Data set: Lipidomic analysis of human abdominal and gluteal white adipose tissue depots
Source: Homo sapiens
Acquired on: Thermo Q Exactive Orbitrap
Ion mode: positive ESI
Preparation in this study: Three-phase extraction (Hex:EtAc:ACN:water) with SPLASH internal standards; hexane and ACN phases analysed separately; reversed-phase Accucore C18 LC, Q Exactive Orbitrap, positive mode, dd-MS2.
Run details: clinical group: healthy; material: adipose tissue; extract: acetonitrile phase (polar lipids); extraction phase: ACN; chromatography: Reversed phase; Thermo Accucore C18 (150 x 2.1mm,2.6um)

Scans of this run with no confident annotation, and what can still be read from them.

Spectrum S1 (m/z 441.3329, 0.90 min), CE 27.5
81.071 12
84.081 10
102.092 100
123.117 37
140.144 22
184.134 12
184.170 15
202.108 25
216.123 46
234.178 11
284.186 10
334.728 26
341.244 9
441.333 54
Best ion formula, uncertain: C24H45N2O5+. Estimated probability 0.52. The spectrum may be mixed.
Assigned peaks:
81.071 C6H9+
84.081 C5H10N+
102.092 C5H12NO+
123.117 C9H15+
140.144 C9H18N+
184.134 C10H18NO2+
184.170 C11H22NO+
202.108 C9H16NO4+
216.123 C10H18NO4+
284.186 C15H26NO4+ loss of C9H19NO
341.244 C18H33N2O4+ loss of C6H12O
441.333 precursor

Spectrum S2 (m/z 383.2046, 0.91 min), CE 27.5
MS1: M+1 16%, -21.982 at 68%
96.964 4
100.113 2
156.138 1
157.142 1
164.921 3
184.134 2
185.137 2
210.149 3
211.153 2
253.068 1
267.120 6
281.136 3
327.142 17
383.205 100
Tentatively Tributyl citrate, CCCCOC(=O)CC(O)(CC(=O)OCCCC)C(=O)OCCCC (C18H32O7, [M+Na]+). Likely class: Carboxylic acids and derivatives. Estimated probability 0.56.
Chance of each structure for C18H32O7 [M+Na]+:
Tributyl citrate, CCCCOC(=O)CC(O)(CC(=O)OCCCC)C(=O)OCCCC: 56%
tris(2-methylpropyl) 2-hydroxypropane-1,2,3-tricarboxylate, CC(C)COC(=O)CC(O)(CC(=O)OCC(C)C)C(=O)OCC(C)C: 3%
other: 41%
Assigned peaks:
253.068 C10H14NaO6+ loss of C8H18O
267.120 C12H20NaO5+ loss of C6H12O2
281.136 C13H22NaO5+ loss of C5H10O2
327.142 C14H24NaO7+ loss of C4H8
383.205 precursor

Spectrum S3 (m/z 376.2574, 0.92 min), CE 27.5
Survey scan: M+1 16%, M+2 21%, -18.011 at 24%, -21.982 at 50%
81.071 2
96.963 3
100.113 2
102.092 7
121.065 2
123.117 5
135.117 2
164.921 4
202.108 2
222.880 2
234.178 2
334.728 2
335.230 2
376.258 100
Small ions: 135.117 C10H15+, 123.117 C9H15+, 121.065 C8H9O+, 102.092 C5H12NO+, 100.113 C6H14N+, 81.071 C6H9+.
